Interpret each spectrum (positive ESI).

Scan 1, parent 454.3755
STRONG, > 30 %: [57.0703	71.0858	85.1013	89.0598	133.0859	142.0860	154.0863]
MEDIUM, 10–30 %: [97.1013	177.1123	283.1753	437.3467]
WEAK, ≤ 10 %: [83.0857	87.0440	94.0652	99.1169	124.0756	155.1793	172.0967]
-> Tentative composition C23H52NO7+. This scan alone may not settle the call. Estimated probability 0.78. Retention 6.4 min.
Annotated peaks: 57.0703 C4H9+ | 71.0858 C5H11+ | 83.0857 C6H11+ | 85.1013 C6H13+ | 87.0440 C4H7O2+ | 89.0598 C4H9O2+ | 97.1013 C7H13+ | 99.1169 C7H15+ | 133.0859 C6H13O3+ | 154.0863 C8H12NO2+ | 155.1793 C11H23+ | 172.0967 C8H14NO3+ | 177.1123 C8H17O4+ | 283.1753 C12H27O7+ | 437.3467 C23H49O7+ (NH3 lost)

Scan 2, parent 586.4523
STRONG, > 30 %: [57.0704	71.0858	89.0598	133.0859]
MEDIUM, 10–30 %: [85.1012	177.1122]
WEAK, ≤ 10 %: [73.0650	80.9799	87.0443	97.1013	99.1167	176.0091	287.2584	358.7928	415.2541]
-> Tentatively CCCCCCCCCCCOCCOCCOCCOCCOCCOCCOCCOCCOCCO or a related isomer (C29H60O10, [M+NH4]+). Estimated probability 0.61. Retention 6.4 min.
Annotated peaks: 57.0704 C4H9+ | 71.0858 C5H11+ | 73.0650 C4H9O+ | 85.1012 C6H13+ | 87.0443 C4H7O2+ | 89.0598 C4H9O2+ | 97.1013 C7H13+ | 99.1167 C7H15+ | 133.0859 C6H13O3+ | 177.1122 C8H17O4+ | 287.2584 C17H35O3+ | 415.2541 C18H39O10+
Chance of each structure for C29H60O10 [M+NH4]+: CCCCCCCCCCCOCCOCCOCCOCCOCCOCCOCCOCCOCCO: 0.61 | something else: 0.39

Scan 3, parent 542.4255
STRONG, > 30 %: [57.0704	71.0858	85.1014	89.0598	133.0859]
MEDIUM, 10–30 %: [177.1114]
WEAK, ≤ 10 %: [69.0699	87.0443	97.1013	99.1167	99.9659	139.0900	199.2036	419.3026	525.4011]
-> Tentatively CCCCCCCCCCCOCCOCCOCCOCCOCCOCCOCCOCCO or a related isomer (C27H56O9, [M+NH4]+). Estimated probability 0.60. Retention 6.4 min.
Annotated peaks: 57.0704 C4H9+ | 71.0858 C5H11+ | 85.1014 C6H13+ | 87.0443 C4H7O2+ | 89.0598 C4H9O2+ | 97.1013 C7H13+ | 99.1167 C7H15+ | 133.0859 C6H13O3+ | 177.1114 C8H17O4+
Chance of each structure for C27H56O9 [M+NH4]+: CCCCCCCCCCCOCCOCCOCCOCCOCCOCCOCCOCCO: 0.60 | something else: 0.40

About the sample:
Source given for the study: environmental samples
Mass spectrometer: Q Exactive
This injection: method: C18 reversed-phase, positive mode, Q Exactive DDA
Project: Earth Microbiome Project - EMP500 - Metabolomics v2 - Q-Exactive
